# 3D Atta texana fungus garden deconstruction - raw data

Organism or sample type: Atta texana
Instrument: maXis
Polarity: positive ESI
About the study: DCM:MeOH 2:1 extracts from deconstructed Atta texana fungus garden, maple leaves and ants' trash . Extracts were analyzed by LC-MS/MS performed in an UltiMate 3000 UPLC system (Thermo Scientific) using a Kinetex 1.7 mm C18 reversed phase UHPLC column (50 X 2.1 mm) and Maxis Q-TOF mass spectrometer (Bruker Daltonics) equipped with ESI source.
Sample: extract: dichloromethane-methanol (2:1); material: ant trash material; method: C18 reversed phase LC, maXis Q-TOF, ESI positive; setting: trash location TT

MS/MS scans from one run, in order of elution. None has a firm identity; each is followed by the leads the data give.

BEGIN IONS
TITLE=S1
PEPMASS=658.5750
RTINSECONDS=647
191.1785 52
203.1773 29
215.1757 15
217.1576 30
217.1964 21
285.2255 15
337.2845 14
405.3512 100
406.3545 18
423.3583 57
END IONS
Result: Ion formula probably C42H76NO4+. A better scan would help confirm this. Much of the strong signal is not assigned to this ion.

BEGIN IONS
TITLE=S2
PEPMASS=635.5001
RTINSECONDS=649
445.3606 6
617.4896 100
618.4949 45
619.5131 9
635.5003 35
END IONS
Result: Ion formula probably C40H68NaO4+. Confidence 0.64.
Peak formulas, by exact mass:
  635.5003: precursor
  617.4896: C40H66NaO3+ loss of H2O

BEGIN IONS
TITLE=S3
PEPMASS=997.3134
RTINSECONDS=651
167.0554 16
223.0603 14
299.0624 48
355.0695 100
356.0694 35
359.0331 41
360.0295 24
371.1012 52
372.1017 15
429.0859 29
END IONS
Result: Reads as siloxane background ion. Confidence 0.95.

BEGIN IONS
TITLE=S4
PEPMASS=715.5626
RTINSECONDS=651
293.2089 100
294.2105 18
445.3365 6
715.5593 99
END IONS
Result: Ion formula probably C46H76NaO4+. A better scan would help confirm this. Confidence 0.72.
Peak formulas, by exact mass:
  715.5593: precursor
  293.2089: C16H30NaO3+

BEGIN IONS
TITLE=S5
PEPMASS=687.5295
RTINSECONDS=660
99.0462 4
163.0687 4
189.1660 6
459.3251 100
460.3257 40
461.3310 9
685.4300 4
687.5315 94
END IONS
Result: Ion formula probably C44H72NaO4+. Another ion of the same compound would help confirm this. Confidence 0.83.
Peak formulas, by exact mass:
  687.5315: precursor
  459.3251: C30H44NaO2+

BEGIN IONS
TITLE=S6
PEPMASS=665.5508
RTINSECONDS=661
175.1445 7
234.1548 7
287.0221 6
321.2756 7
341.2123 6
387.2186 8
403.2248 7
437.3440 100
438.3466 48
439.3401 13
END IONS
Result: The ion is C44H73O4+. A better scan would help confirm this.

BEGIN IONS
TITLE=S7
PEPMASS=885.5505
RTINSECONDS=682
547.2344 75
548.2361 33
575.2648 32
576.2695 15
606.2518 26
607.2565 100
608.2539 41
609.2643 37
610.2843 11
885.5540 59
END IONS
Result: Likely formula C55H72N4O6 ([M+H]+, ion C55H73N4O6+). Likely class: Tetrapyrroles and derivatives. Confidence 0.85.
Ranked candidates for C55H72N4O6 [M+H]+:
  C=CC1=C(C)C2=NC1=CC1=NC(=C(CC)C1=CO)C=c1[nH]c3c(c1C)C(=O)C(C(=O)OC)C=3C1=NC(=C2)C(C)C1CCC(=O)OCC=C(C)CCCC(C)CCCC(C)CCCC(C)C, p=0.30
  C=CC1=C(C)C2=NC1=CC1=NC(=CC3=NC4=C(C5=NC(=C2)C(C)C5CCC(=O)OCC=C(C)CCCC(C)CCCC(C)CCCC(C)C)C(O)(C(=O)OC)C(=O)C4=C3C)C(CC)=C1C, p=0.07
  C=CC1=C2C=C3N=C(C=c4[nH]c5c(c4C)C(=O)C(C(=O)OC)C=5C4=NC(=CC(=N2)C1=CO)C(C)C4CCC(=O)OCC=C(C)CCCC(C)CCCC(C)CCCC(C)C)C(CC)=C3C, p=0.04
  something else, p=0.59
Peak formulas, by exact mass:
  885.5540: precursor
  610.2843: C40H38N2O4+•
  607.2565: C35H35N4O6+
  575.2648: C35H35N4O4+
  547.2344: C33H31N4O4+

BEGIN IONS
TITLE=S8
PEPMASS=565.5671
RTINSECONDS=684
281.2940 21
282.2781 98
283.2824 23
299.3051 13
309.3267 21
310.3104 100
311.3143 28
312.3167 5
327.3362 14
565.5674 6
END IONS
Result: [M+H]+ of C36H72N2O2; probably N-[2-(hexadecanoylamino)ethyl]octadecanamide, CCCCCCCCCCCCCCCCCC(=O)NCCNC(=O)CCCCCCCCCCCCCCC or a near isomer. Likely class: Fatty Acyls. Confidence 0.73.
Ranked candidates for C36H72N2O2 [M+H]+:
  N-[2-(hexadecanoylamino)ethyl]octadecanamide, CCCCCCCCCCCCCCCCCC(=O)NCCNC(=O)CCCCCCCCCCCCCCC, p=0.73
  something else, p=0.27
Peak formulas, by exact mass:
  565.5674: precursor
  327.3362: C20H43N2O+
  310.3104: C20H40NO+
  309.3267: C20H41N2+
  299.3051: C18H39N2O+
  282.2781: C18H36NO+
  281.2940: C18H37N2+

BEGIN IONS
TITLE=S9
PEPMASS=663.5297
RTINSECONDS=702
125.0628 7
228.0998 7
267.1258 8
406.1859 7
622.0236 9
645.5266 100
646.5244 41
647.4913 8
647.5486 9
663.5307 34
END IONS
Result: Reads as inorganic or metal-containing ion. A better scan would help confirm this. Confidence 0.78.

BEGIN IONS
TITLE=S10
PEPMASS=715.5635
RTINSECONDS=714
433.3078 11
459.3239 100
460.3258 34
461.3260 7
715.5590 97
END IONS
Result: Ion formula probably C46H76NaO4+. Another ion of the same compound would help confirm this. Confidence 0.65.
Peak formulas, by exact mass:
  715.5590: precursor
  459.3239: C30H44NaO2+

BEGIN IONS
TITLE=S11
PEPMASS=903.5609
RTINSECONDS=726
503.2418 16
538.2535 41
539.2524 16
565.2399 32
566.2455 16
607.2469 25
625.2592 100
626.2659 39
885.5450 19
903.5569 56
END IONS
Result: Ion formula probably C55H75N4O7+. A better scan would help confirm this.

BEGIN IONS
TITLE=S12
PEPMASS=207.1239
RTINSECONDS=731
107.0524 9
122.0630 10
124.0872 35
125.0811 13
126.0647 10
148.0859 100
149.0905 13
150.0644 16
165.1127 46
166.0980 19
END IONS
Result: Likely formula C10H14N4O ([M+H]+, ion C10H15N4O+). A better scan would help confirm this. Confidence 0.76.
Peak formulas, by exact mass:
  166.0980: C8H12N3O+ loss of C2H3N
  165.1127: C8H13N4+ loss of C2H2O
  148.0859: C8H10N3+ loss of C2H5NO
  125.0811: C5H9N4+ loss of C5H6O
  124.0872: C6H10N3+ loss of C4H5NO

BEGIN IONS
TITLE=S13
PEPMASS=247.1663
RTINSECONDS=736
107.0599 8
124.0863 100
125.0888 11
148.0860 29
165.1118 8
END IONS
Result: Ion formula probably C12H19N6+. Confidence 0.74.
Peak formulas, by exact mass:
  148.0860: C8H10N3+ loss of C4H9N3
  124.0863: C6H10N3+ loss of C6H9N3
  107.0599: C6H7N2+ loss of C6H12N4

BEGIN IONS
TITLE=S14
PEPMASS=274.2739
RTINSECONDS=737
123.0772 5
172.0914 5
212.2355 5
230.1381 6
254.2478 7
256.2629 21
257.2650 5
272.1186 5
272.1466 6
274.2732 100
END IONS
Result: The ion is C16H36NO2+.

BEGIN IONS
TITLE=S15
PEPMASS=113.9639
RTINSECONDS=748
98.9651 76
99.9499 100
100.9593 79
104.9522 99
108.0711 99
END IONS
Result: Reads as inorganic or metal-containing ion. Confidence 0.80.

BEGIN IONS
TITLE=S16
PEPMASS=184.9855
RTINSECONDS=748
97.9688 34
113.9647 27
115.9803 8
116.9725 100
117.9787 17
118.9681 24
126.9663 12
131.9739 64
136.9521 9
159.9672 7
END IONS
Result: Reads as inorganic or metal-containing ion. Confidence 0.80.

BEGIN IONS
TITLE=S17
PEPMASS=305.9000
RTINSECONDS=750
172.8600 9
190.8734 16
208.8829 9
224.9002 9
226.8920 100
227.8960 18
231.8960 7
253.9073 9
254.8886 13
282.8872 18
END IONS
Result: Reads as inorganic or metal-containing ion. Confidence 0.65.

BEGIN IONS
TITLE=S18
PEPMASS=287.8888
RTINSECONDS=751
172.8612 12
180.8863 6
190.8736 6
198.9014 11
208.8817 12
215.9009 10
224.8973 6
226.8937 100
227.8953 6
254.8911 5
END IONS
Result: Reads as inorganic or metal-containing ion. Confidence 0.80.

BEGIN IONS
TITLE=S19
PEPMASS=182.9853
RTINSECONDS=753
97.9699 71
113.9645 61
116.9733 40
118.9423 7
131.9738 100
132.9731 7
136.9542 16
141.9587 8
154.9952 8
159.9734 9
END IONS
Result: Reads as inorganic or metal-containing ion. Confidence 0.80.

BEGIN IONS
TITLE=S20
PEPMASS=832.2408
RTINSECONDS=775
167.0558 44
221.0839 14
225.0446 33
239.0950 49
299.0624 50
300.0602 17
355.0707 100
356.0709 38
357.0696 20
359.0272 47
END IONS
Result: Reads as siloxane background ion. Confidence 0.95.

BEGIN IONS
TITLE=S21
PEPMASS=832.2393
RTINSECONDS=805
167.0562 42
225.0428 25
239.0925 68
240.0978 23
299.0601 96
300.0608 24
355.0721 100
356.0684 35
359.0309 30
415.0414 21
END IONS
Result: Reads as siloxane background ion. Confidence 0.95.

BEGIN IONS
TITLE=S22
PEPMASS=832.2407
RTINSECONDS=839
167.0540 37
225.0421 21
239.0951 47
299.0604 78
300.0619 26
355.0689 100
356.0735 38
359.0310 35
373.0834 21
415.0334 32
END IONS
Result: Reads as siloxane background ion. Confidence 0.95.
